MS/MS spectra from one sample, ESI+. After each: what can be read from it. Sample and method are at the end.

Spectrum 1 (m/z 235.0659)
132.081;3
156.080;2
157.088;9
160.075;6
170.096;4
171.104;82
172.076;6
174.013;3
174.091;11
175.099;3
186.091;7
187.099;2
203.041;3
203.094;23 = C10H11N4O+ loss of S
218.063;5
221.050;100 = C9H9N4OS+ loss of CH2
235.066;5 = precursor
Annotation: Ion formula probably C10H11N4OS+. Estimated probability 0.80. RT = 293 s

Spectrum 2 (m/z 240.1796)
89.060;100 = C4H9O2+ loss of C6H17NO3
90.063;7
133.086;19
172.108;13
173.110;2
195.123;2
204.097;3
224.050;11
225.048;3
Annotation: Tentatively 3,6,9,12-Tetraoxatetradecan-1-ol, CCOCCOCCOCCOCCO (C10H22O5, [M+NH4]+). Class: Organooxygen compounds. Estimated probability 0.57. RT = 294 s.
Ranked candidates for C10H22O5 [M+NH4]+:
3,6,9,12-Tetraoxatetradecan-1-ol, CCOCCOCCOCCOCCO: 57%
Tetraglyme, COCCOCCOCCOCCOC: 4%
other: 39%

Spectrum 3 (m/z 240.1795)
89.060;100 = C4H9O2+ loss of C6H17NO3
90.064;8
133.086;21
134.090;3
172.107;9
204.098;3
224.047;5
Annotation: Tentatively 3,6,9,12-Tetraoxatetradecan-1-ol, CCOCCOCCOCCOCCO (C10H22O5, [M+NH4]+). Estimated probability 0.57. RT = 294 s.
Ranked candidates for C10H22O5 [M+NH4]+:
3,6,9,12-Tetraoxatetradecan-1-ol, CCOCCOCCOCCOCCO: 57%
Tetraglyme, COCCOCCOCCOCCOC: 4%
other: 39%

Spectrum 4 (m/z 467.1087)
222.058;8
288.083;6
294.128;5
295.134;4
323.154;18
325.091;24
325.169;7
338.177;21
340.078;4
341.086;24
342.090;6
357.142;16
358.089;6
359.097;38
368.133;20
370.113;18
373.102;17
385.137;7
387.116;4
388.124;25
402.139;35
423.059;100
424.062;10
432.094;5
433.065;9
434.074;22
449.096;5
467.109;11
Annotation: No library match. Ranked ion formulas (unconfirmed): C24H23N2O4S2+ (score 0.22, explains 91%). RT = 294 s

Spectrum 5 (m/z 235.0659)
132.081;3
155.073;2
157.088;9
160.075;6
170.096;4
171.104;82
172.076;6
174.013;3
174.091;11
175.099;3
186.091;7
187.099;2
203.040;2
203.094;22 = C10H11N4O+ loss of S
218.063;5
221.050;100 = C9H9N4OS+ loss of CH2
235.066;5 = precursor
Annotation: Ion formula probably C10H11N4OS+. Estimated probability 0.80. RT = 295 s

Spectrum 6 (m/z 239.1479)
89.060;100 = C4H9O2+ loss of C6H14O4
133.086;24 = C6H13O3+ loss of C4H10O3
157.089;7
160.075;3
171.104;26
172.076;4
172.108;8
173.111;4
174.092;4
175.095;2
203.094;9
204.098;2
223.045;27
224.049;8
Annotation: Tentatively pentaethylene glycol, OCCOCCOCCOCCOCCO (C10H22O6, [M+H]+). A better scan would help confirm this. Estimated probability 0.53. RT = 296 s.
Ranked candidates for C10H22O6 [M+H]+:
pentaethylene glycol, OCCOCCOCCOCCOCCO: 53%
other: 47%

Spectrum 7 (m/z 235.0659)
132.081;3
155.073;4
156.079;2
157.088;10
160.075;6
170.096;4
171.104;86
172.075;6
174.013;3
174.091;12
175.099;3
186.091;7
187.099;3
203.040;3
203.094;24 = C10H11N4O+ loss of S
218.063;5
221.050;100 = C9H9N4OS+ loss of CH2
235.066;5 = precursor
Annotation: Ion formula probably C10H11N4OS+. Estimated probability 0.80. RT = 296 s

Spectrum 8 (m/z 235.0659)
132.081;3
155.073;4
156.080;2
157.088;9
160.075;6
170.096;4
171.104;86
172.075;6
174.013;3
174.091;12
175.099;3
186.091;7
187.098;2
203.040;3
203.094;24 = C10H11N4O+ loss of S
218.063;6
221.050;100 = C9H9N4OS+ loss of CH2
235.066;5 = precursor
Annotation: Ion formula probably C10H11N4OS+. Estimated probability 0.80. RT = 296 s

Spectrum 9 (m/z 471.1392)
171.104;6
221.050;5
236.074;100
237.077;6
324.157;3
338.177;11 = C21H24NO3+ loss of C3H3NOS2
339.181;15 = C22H27OS+ loss of C2N2O3S
340.184;3
343.098;3
372.124;3
Annotation: C24H27N2O4S2+; most likely C12H13NO2S as [2M+H]+. No structure assigned. Class: Naphthalenes. This ion alone may not settle the call. Estimated probability 0.85. RT = 297 s

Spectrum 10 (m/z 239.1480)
89.060;100 = C4H9O2+ loss of C6H14O4
133.086;24 = C6H13O3+ loss of C4H10O3
157.089;4
171.104;19
172.076;3
172.108;6
173.111;4
174.092;3
203.094;6
223.045;17
224.049;5
Annotation: Tentatively pentaethylene glycol, OCCOCCOCCOCCOCCO (C10H22O6, [M+H]+). Class: Organooxygen compounds. Estimated probability 0.56. RT = 297 s.
Ranked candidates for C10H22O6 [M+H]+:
pentaethylene glycol, OCCOCCOCCOCCOCCO: 56%
other: 44%

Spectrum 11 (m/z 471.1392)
171.104;4
221.051;7
236.074;100
237.077;6
323.153;3
324.157;3
338.177;11 = C21H24NO3+ loss of C3H3NOS2
339.181;13 = C22H27OS+ loss of C2N2O3S
340.185;4
343.099;3
344.101;2
372.126;3
Annotation: C24H27N2O4S2+; most likely C12H13NO2S as [2M+H]+. No structure assigned. Class: Naphthalenes. This ion alone may not settle the call. Estimated probability 0.88. RT = 298 s

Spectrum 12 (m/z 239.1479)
89.060;100 = C4H9O2+ loss of C6H14O4
133.086;25 = C6H13O3+ loss of C4H10O3
157.088;3
171.104;16
172.076;3
172.108;4
173.111;2
174.093;2
203.094;5
223.045;15
224.049;4
Annotation: Tentatively pentaethylene glycol, OCCOCCOCCOCCOCCO (C10H22O6, [M+H]+). Estimated probability 0.56. RT = 298 s.
Ranked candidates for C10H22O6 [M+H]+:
pentaethylene glycol, OCCOCCOCCOCCOCCO: 56%
other: 44%

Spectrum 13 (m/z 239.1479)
89.060;100 = C4H9O2+ loss of C6H14O4
133.086;24 = C6H13O3+ loss of C4H10O3
157.088;3
171.104;12
172.107;4
173.111;2
203.094;4
223.045;11
224.049;3
Annotation: Tentatively pentaethylene glycol, OCCOCCOCCOCCOCCO (C10H22O6, [M+H]+). Estimated probability 0.53. RT = 298 s.
Ranked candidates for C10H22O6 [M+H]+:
pentaethylene glycol, OCCOCCOCCOCCOCCO: 53%
other: 47%

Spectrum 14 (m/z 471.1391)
171.104;6
221.051;6
236.074;100
237.077;6
323.153;3
324.158;3
338.177;14 = C21H24NO3+ loss of C3H3NOS2
339.181;16 = C22H27OS+ loss of C2N2O3S
340.185;5
343.101;4
344.104;3
372.123;4
373.125;2
Annotation: C24H27N2O4S2+; most likely C12H13NO2S as [2M+H]+. No structure assigned. This ion alone may not settle the call. Estimated probability 0.86. RT = 298 s

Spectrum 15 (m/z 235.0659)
132.081;3
155.073;4
156.080;2
157.088;10
160.075;5
170.096;5
171.104;91
172.075;7
174.013;3
174.091;12
175.099;3
186.091;10
187.099;3
203.040;2
203.094;22 = C10H11N4O+ loss of S
218.063;5
221.050;100 = C9H9N4OS+ loss of CH2
235.066;8 = precursor
Annotation: Ion formula probably C10H11N4OS+. Estimated probability 0.80. RT = 298 s

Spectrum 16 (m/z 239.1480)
89.060;100 = C4H9O2+ loss of C6H14O4
133.086;24 = C6H13O3+ loss of C4H10O3
171.104;12
172.076;2
172.108;4
173.111;2
203.094;3
223.045;11
224.049;3
Annotation: C10H23O6+; most likely C10H22O6 as [M+H]+. No structure assigned. A better scan would help confirm this. Estimated probability 0.81. RT = 299 s.
Ranked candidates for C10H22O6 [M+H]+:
pentaethylene glycol, OCCOCCOCCOCCOCCO: 43%
other: 57%

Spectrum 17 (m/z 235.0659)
132.081;3
155.073;5
156.080;2
157.088;8
160.075;6
170.096;7
171.104;85
172.076;6
174.013;3
174.091;12
175.099;3
186.091;13
187.098;3
203.040;3
203.094;23 = C10H11N4O+ loss of S
218.063;5
221.050;100 = C9H9N4OS+ loss of CH2
235.066;10 = precursor
Annotation: Ion formula probably C10H11N4OS+. Estimated probability 0.80. RT = 299 s

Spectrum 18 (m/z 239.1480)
89.060;100 = C4H9O2+ (*CCOCCO)
133.086;21 = C6H13O3+ (*CCOCCOCCO)
171.104;8
172.108;3
203.094;3
223.044;8
224.049;2
Annotation: Likely pentaethylene glycol, OCCOCCOCCOCCOCCO (C10H22O6, [M+H]+). Estimated probability 0.87. RT = 300 s.
Ranked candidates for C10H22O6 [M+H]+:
pentaethylene glycol, OCCOCCOCCOCCOCCO: 87%
other: 13%

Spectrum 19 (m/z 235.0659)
132.081;3
155.073;5
156.080;2
157.088;8
160.075;5
170.096;7
171.104;89
172.076;6
174.013;3
174.091;12
175.099;3
186.091;12
187.099;3
203.040;2
203.094;23 = C10H11N4O+ loss of S
218.063;6
221.050;100 = C9H9N4OS+ loss of CH2
235.066;9 = precursor
Annotation: Ion formula probably C10H11N4OS+. Estimated probability 0.80. RT = 300 s

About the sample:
Source given for the study: environmental samples
Method: carbonyl derivatization
Data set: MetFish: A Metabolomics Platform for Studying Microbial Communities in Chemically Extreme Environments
